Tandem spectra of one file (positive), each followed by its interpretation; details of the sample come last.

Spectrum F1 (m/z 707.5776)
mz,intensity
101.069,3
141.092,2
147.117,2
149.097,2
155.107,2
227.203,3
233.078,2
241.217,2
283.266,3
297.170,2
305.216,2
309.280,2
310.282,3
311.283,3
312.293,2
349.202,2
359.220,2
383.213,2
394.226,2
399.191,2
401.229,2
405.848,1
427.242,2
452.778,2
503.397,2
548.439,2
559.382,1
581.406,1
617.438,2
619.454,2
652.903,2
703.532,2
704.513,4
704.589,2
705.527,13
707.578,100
Small ions: 147.117 C11H15+, 141.092 C8H13O2+. Observed at 564 s.

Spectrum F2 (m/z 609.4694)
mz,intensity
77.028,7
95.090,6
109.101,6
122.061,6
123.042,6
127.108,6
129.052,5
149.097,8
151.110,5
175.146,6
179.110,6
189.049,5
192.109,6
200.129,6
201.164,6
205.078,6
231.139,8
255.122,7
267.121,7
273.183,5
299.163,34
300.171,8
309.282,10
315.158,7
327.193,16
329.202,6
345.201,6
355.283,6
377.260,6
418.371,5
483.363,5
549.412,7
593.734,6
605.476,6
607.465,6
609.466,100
Small ions: 149.097 C10H13O+, 122.061 C7H8NO+, 109.101 C8H13+. Observed at 567 s.

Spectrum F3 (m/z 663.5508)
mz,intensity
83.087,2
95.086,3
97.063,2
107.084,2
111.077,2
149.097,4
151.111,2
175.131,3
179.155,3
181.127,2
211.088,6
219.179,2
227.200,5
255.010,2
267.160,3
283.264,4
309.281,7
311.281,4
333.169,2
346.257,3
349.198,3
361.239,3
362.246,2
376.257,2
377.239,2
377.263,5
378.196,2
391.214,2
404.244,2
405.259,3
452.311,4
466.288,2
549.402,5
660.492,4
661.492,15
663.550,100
Small ions: 149.097 C10H13O+, 95.086 C7H11+. Observed at 568 s.

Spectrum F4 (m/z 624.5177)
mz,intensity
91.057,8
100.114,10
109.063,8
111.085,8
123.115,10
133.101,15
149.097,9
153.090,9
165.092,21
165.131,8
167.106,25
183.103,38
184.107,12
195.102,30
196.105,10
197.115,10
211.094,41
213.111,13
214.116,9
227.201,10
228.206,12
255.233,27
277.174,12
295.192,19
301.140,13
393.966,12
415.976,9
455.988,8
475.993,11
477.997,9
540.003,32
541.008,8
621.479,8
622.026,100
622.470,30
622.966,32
Ion formula probably C37H70NO6+. This scan alone may not settle the call. Some main peaks are unassigned, so the spectrum may be mixed. Observed at 569 s.

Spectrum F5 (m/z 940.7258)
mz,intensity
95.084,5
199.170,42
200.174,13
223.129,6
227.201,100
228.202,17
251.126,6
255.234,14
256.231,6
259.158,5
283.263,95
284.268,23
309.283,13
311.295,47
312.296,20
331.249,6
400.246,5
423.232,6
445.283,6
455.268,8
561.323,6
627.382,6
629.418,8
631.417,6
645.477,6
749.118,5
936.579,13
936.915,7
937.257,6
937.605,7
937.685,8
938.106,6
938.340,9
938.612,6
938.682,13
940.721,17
Tentatively CCCCCCCCCCCCCCCCCC(=O)OCCOCCOCCOCCOCCOCCOCCOCCOCCOCCOCCOC(=O)CCCCCCCCC or a related isomer (C50H98O14, [M+NH4]+). Likely class: Glycerolipids. (p = 0.62). Observed at 571 s.
Ranked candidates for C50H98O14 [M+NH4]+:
- 0.62 CCCCCCCCCCCCCCCCCC(=O)OCCOCCOCCOCCOCCOCCOCCOCCOCCOCCOCCOC(=O)CCCCCCCCC
- 0.07 CCCCCCCCCCCCCCCC(=O)OCCOCCOCCOCCOCCOCCOCCOCCOCCOCCOCCOC(=O)CCCCCCCCCCC
- 0.31 none of these
Peak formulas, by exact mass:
- m/z 940.721 C50H102NO14+ precursor
- m/z 331.249 C18H35O5+
- m/z 311.295 C20H39O2+
- m/z 255.234 C16H31O2+
- m/z 251.126 C14H19O4+
- m/z 227.201 C14H27O2+
- m/z 199.170 C12H23O2+

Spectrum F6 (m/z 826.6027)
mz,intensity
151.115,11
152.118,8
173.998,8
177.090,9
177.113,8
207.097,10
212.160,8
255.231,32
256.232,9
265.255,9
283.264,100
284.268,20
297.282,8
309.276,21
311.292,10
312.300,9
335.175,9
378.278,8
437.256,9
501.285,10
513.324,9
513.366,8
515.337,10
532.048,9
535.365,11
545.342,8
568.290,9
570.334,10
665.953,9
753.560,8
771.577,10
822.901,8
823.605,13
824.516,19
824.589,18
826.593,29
Ion formula probably C46H84NO11+. (p = 0.55). Observed at 572 s.
Peak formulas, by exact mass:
- m/z 535.365 C31H51O7+
- m/z 513.324 C24H49O11+
- m/z 378.278 C26H36NO+
- m/z 255.231 C16H31O2+
- m/z 177.090 C11H13O2+

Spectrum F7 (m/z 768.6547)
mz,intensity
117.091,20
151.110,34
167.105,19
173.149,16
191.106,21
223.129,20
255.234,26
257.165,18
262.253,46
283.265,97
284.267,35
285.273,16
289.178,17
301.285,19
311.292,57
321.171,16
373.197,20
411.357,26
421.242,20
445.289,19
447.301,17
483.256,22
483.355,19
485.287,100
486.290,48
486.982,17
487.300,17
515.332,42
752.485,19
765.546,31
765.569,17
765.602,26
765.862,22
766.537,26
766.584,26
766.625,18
The ion is C42H90NO10+. This scan alone may not settle the call. Observed at 572 s.

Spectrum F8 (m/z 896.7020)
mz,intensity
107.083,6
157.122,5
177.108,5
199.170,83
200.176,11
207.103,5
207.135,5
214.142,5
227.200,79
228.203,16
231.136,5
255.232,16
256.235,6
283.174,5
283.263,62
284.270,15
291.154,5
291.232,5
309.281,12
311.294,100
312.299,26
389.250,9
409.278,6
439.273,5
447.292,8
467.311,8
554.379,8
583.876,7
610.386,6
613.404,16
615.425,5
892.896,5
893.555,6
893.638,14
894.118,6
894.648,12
Tentatively CCCCCCCCCCCCCCCC(=O)OCCOCCOCCOCCOCCOCCOCCOCCOCCOCCOC(=O)CCCCCCCCCCC or a related isomer (C48H94O13, [M+NH4]+). Likely class: Glycerolipids. (p = 0.51). Observed at 574 s.
Ranked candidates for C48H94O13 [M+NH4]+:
- 0.33 CCCCCCCCCCCCCCCC(=O)OCCOCCOCCOCCOCCOCCOCCOCCOCCOCCOC(=O)CCCCCCCCCCC
- 0.29 CCCCCCCCCCCCCCCCCC(=O)OCCOCCOCCOCCOCCOCCOCCOCCOCCOCCOC(=O)CCCCCCCCC
- 0.38 none of these
Peak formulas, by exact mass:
- m/z 409.278 C20H41O8+
- m/z 389.250 C27H33O2+
- m/z 311.294 C20H39O2+
- m/z 291.232 C19H31O2+
- m/z 283.174 C12H27O7+
- m/z 255.232 C16H31O2+
- m/z 227.200 C14H27O2+
- m/z 199.170 C12H23O2+
- m/z 157.122 C9H17O2+

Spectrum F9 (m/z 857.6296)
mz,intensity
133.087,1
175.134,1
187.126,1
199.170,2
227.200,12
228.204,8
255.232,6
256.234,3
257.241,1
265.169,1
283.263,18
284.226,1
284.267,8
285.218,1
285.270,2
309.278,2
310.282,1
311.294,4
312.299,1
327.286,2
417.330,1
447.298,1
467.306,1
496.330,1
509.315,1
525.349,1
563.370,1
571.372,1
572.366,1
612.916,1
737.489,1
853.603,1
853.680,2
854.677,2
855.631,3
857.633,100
Tentatively CCCCCCCCCCCCCCCC(=O)OCCOCCOCCOCCOCCOCCOCCOCCOCCOC(=O)CCCCCCCCCCC or a related isomer (C46H90O12, [M+Na]+). (p = 0.56). Observed at 575 s.
Ranked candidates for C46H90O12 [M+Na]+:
- 0.56 CCCCCCCCCCCCCCCC(=O)OCCOCCOCCOCCOCCOCCOCCOCCOCCOC(=O)CCCCCCCCCCC
- 0.05 CCCCCCCCCCCCCCCCCC(=O)OCCOCCOCCOCCOCCOCCOCCOCCOCCOC(=O)CCCCCCCCC
- 0.39 none of these
Peak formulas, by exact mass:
- m/z 571.372 C27H55O12+
- m/z 447.298 C23H43O8+
- m/z 311.294 C20H39O2+
- m/z 255.232 C16H31O2+
- m/z 227.200 C14H27O2+
- m/z 199.170 C12H23O2+

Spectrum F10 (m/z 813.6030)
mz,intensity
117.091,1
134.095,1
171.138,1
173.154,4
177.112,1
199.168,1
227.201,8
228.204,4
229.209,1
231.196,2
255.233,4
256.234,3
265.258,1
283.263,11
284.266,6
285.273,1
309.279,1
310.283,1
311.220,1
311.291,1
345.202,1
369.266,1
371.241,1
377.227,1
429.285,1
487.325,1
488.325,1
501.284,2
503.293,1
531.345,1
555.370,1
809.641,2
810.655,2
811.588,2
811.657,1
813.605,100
Ion C44H86NaO11+, likely [M+Na]+ of C44H86O11; structure open. Another ion of the same compound would help confirm this. (p = 0.84). Observed at 577 s.
Peak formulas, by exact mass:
- m/z 813.605 C44H86NaO11+ precursor
- m/z 309.279 C20H37O2+
- m/z 255.233 C16H31O2+
- m/z 231.196 C13H27O3+
- m/z 227.201 C14H27O2+
- m/z 173.154 C10H21O2+
- m/z 171.138 C10H19O2+
- m/z 117.091 C6H13O2+

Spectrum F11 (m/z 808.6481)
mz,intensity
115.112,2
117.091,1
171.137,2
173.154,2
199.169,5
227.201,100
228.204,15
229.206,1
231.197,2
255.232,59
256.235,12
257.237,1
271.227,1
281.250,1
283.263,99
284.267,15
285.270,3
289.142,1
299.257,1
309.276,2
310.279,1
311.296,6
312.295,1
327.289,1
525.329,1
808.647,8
Ion C44H90NO11+, likely [M+NH4]+ of C44H86O11; structure open. Likely class: Glycerolipids. This scan alone may not settle the call. (p = 0.83). Observed at 577 s.
Ranked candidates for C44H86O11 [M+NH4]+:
- 0.45 CCCCCCCCCCCCCCCC(=O)OCCOCCOCCOCCOCCOCCOCCOCCOC(=O)CCCCCCCCCCC
- 0.03 CCCCCCCCCCCCCCCCCC(=O)OCCOCCOCCOCCOCCOCCOCCOCCOC(=O)CCCCCCCCC
- 0.52 none of these
Peak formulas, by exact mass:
- m/z 808.647 C44H90NO11+ precursor
- m/z 311.296 C20H39O2+
- m/z 255.232 C16H31O2+
- m/z 227.201 C14H27O2+
- m/z 199.169 C12H23O2+

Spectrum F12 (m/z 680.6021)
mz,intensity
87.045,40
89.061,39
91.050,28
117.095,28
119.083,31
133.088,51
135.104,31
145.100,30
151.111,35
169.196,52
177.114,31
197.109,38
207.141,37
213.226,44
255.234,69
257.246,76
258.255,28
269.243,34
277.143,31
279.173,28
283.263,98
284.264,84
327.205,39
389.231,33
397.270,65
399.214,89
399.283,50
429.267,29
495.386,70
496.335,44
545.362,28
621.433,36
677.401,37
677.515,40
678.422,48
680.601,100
The ion is C38H82NO8+. This scan alone may not settle the call. Observed at 579 s.

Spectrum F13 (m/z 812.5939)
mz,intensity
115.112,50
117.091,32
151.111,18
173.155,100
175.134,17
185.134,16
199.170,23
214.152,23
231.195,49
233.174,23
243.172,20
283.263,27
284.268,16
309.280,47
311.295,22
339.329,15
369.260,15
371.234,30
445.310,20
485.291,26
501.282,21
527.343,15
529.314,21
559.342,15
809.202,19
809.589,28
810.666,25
Small ions: 173.155 C10H21O2+, 117.091 C6H13O2+, 115.112 C7H15O+. Observed at 580 s.

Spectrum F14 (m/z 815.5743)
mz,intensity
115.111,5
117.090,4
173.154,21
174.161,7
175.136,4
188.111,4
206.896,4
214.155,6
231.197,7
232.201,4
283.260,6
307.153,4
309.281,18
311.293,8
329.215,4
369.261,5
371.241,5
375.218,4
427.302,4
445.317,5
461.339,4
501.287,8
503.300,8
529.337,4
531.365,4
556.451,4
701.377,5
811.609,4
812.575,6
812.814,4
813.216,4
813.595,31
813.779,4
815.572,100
Small ions: 174.161 C8H20N3O+, 173.154 C10H21O2+. Observed at 581 s.

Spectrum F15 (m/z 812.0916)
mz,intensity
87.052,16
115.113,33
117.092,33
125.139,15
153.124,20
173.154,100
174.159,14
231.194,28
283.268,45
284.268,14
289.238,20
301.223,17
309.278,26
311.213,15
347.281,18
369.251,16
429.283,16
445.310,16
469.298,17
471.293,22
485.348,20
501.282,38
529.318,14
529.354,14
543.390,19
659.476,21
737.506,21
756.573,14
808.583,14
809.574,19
Small ions: 117.092 C6H13O2+, 115.113 C7H15O+. Observed at 582 s.

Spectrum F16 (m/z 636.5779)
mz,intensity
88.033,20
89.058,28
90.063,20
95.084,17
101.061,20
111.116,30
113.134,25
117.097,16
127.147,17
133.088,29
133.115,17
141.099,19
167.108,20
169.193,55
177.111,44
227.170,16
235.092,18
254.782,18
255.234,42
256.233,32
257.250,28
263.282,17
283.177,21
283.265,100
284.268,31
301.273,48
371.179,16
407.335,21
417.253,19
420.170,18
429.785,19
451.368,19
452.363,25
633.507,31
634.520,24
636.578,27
The ion is C36H78NO7+. This scan alone may not settle the call. Observed at 583 s.

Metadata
Species: Homo sapiens
Mass spectrometer: maXis
Preparation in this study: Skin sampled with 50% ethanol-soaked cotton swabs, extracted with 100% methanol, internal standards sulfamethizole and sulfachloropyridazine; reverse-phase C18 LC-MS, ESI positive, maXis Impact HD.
Side: Right
Material: hand skin swab
Method: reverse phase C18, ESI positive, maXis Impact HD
Time: lab visit
Clinical group: transplant recipients, chronic illness
Extract: methanol 100%
Treatment: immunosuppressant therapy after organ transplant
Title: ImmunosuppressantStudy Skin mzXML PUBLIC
